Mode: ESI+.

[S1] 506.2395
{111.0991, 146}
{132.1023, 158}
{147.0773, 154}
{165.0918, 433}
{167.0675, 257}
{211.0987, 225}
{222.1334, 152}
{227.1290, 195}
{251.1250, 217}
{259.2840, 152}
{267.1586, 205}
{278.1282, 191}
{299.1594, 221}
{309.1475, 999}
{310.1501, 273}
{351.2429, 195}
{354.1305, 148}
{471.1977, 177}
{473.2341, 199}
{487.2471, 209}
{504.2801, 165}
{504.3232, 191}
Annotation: Best ion formula, uncertain: C26H36NO9+. Elutes at 243 s.

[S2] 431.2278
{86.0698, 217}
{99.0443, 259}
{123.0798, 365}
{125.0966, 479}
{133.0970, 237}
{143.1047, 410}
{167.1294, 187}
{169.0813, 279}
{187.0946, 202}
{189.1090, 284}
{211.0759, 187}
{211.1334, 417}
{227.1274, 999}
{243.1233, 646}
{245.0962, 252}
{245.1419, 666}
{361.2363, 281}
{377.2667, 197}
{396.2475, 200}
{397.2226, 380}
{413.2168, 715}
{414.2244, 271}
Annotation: Best ion formula, uncertain: C21H35O9+. This scan alone may not settle the call. Some main peaks are unassigned, so the spectrum may be mixed. Elutes at 250 s.

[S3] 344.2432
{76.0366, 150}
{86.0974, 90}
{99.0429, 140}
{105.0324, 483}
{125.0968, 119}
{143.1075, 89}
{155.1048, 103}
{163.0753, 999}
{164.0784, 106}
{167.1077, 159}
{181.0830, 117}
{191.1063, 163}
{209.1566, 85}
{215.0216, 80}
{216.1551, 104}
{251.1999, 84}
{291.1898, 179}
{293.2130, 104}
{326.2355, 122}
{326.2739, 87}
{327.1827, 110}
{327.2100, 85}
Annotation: Best ion formula, uncertain: C18H34NO5+. Elutes at 251 s.

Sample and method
Source: Homo sapiens
MS platform: maXis
Preparation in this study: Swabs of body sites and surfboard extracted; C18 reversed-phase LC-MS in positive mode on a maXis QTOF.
Run details: material: skin swab: Ear; method: C18 reversed phase, positive mode, maXis
Project: Surferbiome Ireland
Repository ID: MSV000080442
